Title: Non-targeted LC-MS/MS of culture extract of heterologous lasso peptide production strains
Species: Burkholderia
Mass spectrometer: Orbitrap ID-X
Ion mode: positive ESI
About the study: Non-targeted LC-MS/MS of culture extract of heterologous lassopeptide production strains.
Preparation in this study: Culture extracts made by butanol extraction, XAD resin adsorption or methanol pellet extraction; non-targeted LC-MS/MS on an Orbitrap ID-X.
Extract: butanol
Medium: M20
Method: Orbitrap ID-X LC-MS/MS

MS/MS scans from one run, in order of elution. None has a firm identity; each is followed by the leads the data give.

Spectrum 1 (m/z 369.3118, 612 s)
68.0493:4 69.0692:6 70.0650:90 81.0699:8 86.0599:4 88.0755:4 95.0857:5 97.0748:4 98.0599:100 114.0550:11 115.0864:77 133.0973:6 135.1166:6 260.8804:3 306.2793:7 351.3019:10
A weak lead: FA 16:1 amide of ornithine, C21H40N2O3, [M+H]+. Confidence 0.61.
Annotated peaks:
351.3019 C21H39N2O2+ (loss of H2O)
306.2793 C20H36NO+ (loss of CH5NO2)
135.1166 C10H15+
133.0973 C5H13N2O2+
115.0864 C5H11N2O+
114.0550 C5H8NO2+
98.0599 C5H8NO+
95.0857 C7H11+
81.0699 C6H9+
70.0650 C4H8N+
69.0692 C5H9+
68.0493 C4H6N+

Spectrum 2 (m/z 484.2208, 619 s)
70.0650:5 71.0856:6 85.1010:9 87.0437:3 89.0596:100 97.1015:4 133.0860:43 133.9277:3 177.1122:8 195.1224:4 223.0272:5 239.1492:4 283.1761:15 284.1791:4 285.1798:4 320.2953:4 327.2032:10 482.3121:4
Formula candidates: C23H34NO10+, score 0.14. Fragments with one fitting formula: 133.0860 C6H13O3+, 89.0596 C4H9O2+, 85.1010 C6H13+, 71.0856 C5H11+. Often a marker: 133.0860 (polyethylene glycol unit), 89.0596 (polyethylene glycol unit); isomers are possible.

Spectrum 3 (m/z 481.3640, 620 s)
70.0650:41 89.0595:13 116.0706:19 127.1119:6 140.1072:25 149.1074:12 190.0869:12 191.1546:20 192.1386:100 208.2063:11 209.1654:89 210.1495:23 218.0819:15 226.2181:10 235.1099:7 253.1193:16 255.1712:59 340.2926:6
Formula candidates: C27H49N2O5+, score 0.70. Assuming C27H49N2O5+: fragment formulas: 255.1712 C13H23N2O3+, 253.1193 C12H17N2O4+, 218.0819 C12H12NO3+, 210.1495 C12H20NO2+, 209.1654 C12H21N2O+, 208.2063 C14H26N+, 192.1386 C12H18NO+, 191.1546 C12H19N2+, 190.0869 C11H12NO2+, 149.1074 C9H13N2+, 140.1072 C8H14NO+, 127.1119 C8H15O+, 116.0706 C5H10NO2+, 70.0650 C4H8N+.

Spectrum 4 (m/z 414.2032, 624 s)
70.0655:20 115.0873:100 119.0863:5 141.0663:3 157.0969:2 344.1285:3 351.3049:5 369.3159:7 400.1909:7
Formula candidates: C22H28N3O5+, score 0.57. If right, neutral C22H27N3O5, [M+H]+. Assuming C22H28N3O5+: peaks explained: 119.0863 C9H11+, 115.0873 C5H11N2O+, 70.0655 C4H8N+.

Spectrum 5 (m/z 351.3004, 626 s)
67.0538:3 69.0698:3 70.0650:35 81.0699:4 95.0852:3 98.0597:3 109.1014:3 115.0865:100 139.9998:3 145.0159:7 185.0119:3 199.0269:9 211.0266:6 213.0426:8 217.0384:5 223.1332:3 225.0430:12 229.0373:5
C21H39N2O2+; most likely C21H38N2O2 as [M+H]+. No structure assigned. Confidence 0.74.
Structure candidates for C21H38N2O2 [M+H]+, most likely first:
CCCCCCC=CCCCCCCCC(=O)NC1CCCNC1=O (in silico) (10%)
something else (90%)
Annotated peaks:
115.0865 C5H11N2O+
70.0650 C4H8N+

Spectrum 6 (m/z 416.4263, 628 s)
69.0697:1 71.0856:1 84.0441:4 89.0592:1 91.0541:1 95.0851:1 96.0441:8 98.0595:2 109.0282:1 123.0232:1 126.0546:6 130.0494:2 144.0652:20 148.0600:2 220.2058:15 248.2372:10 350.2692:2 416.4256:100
Best ion formula, uncertain: C29H54N+.

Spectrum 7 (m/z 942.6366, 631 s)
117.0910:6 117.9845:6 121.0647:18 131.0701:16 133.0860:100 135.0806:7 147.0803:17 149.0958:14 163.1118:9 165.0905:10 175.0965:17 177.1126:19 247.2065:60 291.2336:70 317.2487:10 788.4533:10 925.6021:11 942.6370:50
Tentatively CCCCCCCCCc1ccc(OCCOCCOCCOCCOCCOCCOCCOCCOCCOCCOCCOCCOCCOCCOCCOCCO)cc1 or a related isomer (C47H88O17, [M+NH4]+). Confidence 0.51.
Structure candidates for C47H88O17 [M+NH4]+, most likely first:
CCCCCCCCCc1ccc(OCCOCCOCCOCCOCCOCCOCCOCCOCCOCCOCCOCCOCCOCCOCCOCCO)cc1 (19%)
CCCCCC(C)(CC)c1ccc(OCCOCCOCCOCCOCCOCCOCCOCCOCCOCCOCCOCCOCCOCCOCCOCCO)cc1 (5%)
CCCCCCC(C)(C)c1ccc(OCCOCCOCCOCCOCCOCCOCCOCCOCCOCCOCCOCCOCCOCCOCCOCCO)cc1 (4%)
CCCC(C)(CC(C)C)c1ccc(OCCOCCOCCOCCOCCOCCOCCOCCOCCOCCOCCOCCOCCOCCOCCOCCO)cc1 (3%)
something else (69%)
Annotated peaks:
942.6370 C47H92NO17+ (precursor)
317.2487 C21H33O2+
247.2065 C17H27O+
177.1126 C8H17O4+
175.0965 C8H15O4+
165.0905 C10H13O2+
163.1118 C11H15O+
149.0958 C10H13O+
147.0803 C10H11O+
135.0806 C9H11O+
133.0860 C6H13O3+
131.0701 C6H11O3+
121.0647 C8H9O+
117.0910 C6H13O2+

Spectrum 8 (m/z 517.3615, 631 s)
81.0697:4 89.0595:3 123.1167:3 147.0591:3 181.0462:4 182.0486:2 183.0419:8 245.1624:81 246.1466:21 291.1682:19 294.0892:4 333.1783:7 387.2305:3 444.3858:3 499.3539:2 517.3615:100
Best ion formula, uncertain: C28H50N2NaO5+. Confidence 0.51.
Annotated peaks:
517.3615 C28H50N2NaO5+ (precursor)
333.1783 C16H26N2NaO4+
291.1682 C14H24N2NaO3+
246.1466 C13H21NNaO2+
245.1624 C13H22N2NaO+
181.0462 C7H10NaO4+
81.0697 C6H9+

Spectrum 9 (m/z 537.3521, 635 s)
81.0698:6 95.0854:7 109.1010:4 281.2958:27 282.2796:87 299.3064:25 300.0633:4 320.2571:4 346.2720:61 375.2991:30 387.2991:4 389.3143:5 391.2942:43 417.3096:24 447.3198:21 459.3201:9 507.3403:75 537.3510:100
Best ion formula, uncertain: C27H50N2NaO7+. This ion alone may not settle the call. Confidence 0.77.
Annotated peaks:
537.3510 C27H50N2NaO7+ (precursor)
507.3403 C26H48N2NaO6+ (loss of CH2O)
391.2942 C21H40N2NaO3+
389.3143 C22H42N2NaO2+
375.2991 C21H40N2NaO2+
346.2720 C20H37NNaO2+
299.3064 C18H39N2O+
282.2796 C18H36NO+
281.2958 C18H37N2+
109.1010 C8H13+
95.0854 C7H11+
81.0698 C6H9+

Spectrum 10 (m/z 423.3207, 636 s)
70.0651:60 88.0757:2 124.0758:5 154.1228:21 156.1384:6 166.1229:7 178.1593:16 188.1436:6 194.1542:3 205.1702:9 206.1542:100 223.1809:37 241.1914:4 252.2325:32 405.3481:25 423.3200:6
Formula candidates: C24H43N2O4+, score 0.29. Fragments with one fitting formula: 166.1229 C10H16NO+, 156.1384 C9H18NO+, 154.1228 C9H16NO+, 124.0758 C7H10NO+, 70.0651 C4H8N+. Often a marker: 70.0651 (proline immonium); isomers are possible.

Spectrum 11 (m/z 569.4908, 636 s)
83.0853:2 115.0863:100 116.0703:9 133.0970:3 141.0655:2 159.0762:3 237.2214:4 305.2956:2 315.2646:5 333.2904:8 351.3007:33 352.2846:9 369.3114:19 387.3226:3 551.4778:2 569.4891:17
Tentatively 5-amino-2-(8-dodecanoyloxyhexadecanoylamino)pentanoic acid, CCCCCCCCCCCC(=O)OC(CCCCCCCC)CCCCCCC(=O)NC(CCCN)C(=O)O or a related isomer (C33H64N2O5, [M+H]+). Likely class: Carboxylic acids and derivatives. Confidence 0.52.
Structure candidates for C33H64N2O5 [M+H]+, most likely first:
5-amino-2-(8-dodecanoyloxyhexadecanoylamino)pentanoic acid, CCCCCCCCCCCC(=O)OC(CCCCCCCC)CCCCCCC(=O)NC(CCCN)C(=O)O (18%)
CCCCCCCCCCCCCC(CC(=O)NC(CCCN)C(=O)O)OC(=O)CCCCCCCCCCC (in silico) (9%)
something else (73%)
Annotated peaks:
569.4891 C33H65N2O5+ (precursor)
369.3114 C21H41N2O3+
352.2846 C21H38NO3+
351.3007 C21H39N2O2+
315.2646 C17H35N2O3+
116.0703 C5H10NO2+
115.0863 C5H11N2O+

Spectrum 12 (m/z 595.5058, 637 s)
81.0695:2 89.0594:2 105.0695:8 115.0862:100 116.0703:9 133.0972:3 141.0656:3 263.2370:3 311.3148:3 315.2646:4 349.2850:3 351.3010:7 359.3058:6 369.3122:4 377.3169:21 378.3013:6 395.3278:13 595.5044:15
Tentatively CCCCCCCCC=CC(CCCCCCC(=O)NC(CCCN)C(=O)O)OC(=O)CCCCCCCCCCC or a related isomer (C35H66N2O5, [M+H]+). Likely class: Carboxylic acids and derivatives. Confidence 0.51.
Structure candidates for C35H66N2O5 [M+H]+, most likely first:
CCCCCCCCC=CC(CCCCCCC(=O)NC(CCCN)C(=O)O)OC(=O)CCCCCCCCCCC (20%)
something else (80%)
Annotated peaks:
595.5044 C35H67N2O5+ (precursor)
395.3278 C23H43N2O3+
378.3013 C23H40NO3+
377.3169 C23H41N2O2+
369.3122 C21H41N2O3+
351.3010 C21H39N2O2+
116.0703 C5H10NO2+
115.0862 C5H11N2O+
105.0695 C8H9+

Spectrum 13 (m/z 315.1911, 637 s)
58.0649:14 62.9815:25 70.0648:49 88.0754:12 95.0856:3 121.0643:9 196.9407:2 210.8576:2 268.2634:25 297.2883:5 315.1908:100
Fragments with one fitting formula: 95.0856 C7H11+, 88.0754 C4H10NO+, 70.0648 C4H8N+, 58.0649 C3H8N+. Often a marker: 70.0648 (proline immonium); isomers are possible.

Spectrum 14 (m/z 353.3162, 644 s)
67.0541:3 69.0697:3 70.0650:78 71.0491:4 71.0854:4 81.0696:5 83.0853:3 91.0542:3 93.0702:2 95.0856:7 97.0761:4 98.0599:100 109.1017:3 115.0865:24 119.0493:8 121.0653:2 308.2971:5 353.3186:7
Best ion formula, uncertain: C21H41N2O2+. Confidence 0.86.
Annotated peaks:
353.3186 C21H41N2O2+ (precursor)
119.0493 C8H7O+
115.0865 C5H11N2O+
98.0599 C5H8NO+
95.0856 C7H11+
81.0696 C6H9+
71.0491 C4H7O+
70.0650 C4H8N+

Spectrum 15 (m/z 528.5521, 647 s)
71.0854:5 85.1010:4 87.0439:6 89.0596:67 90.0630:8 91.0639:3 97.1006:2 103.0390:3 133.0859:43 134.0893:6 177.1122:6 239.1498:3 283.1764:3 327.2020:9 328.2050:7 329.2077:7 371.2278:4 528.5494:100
Fragments with one fitting formula: 133.0859 C6H13O3+, 89.0596 C4H9O2+, 87.0439 C4H7O2+, 85.1010 C6H13+, 71.0854 C5H11+. Often a marker: 133.0859 (polyethylene glycol unit), 89.0596 (polyethylene glycol unit); isomers are possible.
